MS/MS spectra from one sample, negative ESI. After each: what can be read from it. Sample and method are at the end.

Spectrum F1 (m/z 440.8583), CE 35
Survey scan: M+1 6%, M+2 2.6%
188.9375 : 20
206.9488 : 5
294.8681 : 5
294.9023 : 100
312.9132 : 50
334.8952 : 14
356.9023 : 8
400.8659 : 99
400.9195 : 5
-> Likely inorganic or metal-containing ion. (p = 0.80). Eluted at 1105 s.

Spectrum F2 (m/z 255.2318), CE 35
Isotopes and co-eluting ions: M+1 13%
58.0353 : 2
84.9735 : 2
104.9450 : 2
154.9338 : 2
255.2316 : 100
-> Composition C16H31O2-; not identified further. Eluted at 1105 s.

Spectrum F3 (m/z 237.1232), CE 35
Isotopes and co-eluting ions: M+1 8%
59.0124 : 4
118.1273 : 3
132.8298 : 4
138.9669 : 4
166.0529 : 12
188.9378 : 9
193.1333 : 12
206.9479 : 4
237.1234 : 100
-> Tentative composition C12H17N2O3-. A better scan would help confirm this. Eluted at 1098 s.

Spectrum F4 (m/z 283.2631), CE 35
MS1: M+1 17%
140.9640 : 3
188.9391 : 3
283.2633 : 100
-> Tentative composition C18H35O2-. Eluted at 1102 s.

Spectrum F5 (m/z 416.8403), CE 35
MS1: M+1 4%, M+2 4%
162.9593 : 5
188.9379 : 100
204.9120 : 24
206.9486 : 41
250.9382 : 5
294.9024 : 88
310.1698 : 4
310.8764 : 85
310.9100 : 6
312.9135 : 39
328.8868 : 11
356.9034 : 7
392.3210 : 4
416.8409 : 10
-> Likely inorganic or metal-containing ion. (p = 0.80). Eluted at 1105 s.

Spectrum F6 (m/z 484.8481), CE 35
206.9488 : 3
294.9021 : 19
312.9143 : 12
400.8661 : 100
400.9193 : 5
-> Likely inorganic or metal-containing ion. (p = 0.80). Eluted at 1095 s.

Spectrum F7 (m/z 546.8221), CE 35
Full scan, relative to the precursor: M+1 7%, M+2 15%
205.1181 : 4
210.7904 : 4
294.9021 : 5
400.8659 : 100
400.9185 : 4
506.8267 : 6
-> Likely inorganic or metal-containing ion. (p = 0.80). Eluted at 1098 s.

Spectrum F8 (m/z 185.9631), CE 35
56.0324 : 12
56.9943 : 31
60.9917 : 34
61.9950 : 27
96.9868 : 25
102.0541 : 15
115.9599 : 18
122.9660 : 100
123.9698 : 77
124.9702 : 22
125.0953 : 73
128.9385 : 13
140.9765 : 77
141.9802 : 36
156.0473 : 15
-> Likely inorganic or metal-containing ion. (p = 0.80). Eluted at 1098 s.

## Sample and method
Sample origin: Mus musculus
Acquired on: Thermo Q Exactive Orbitrap
Time: embryonic day 15
Health: normal pregnancy (euglycemic)
Genotype: wild type dam
Treatment: 13C-glucose infusion of dam for 3 hours
Material: fetal brain
Study: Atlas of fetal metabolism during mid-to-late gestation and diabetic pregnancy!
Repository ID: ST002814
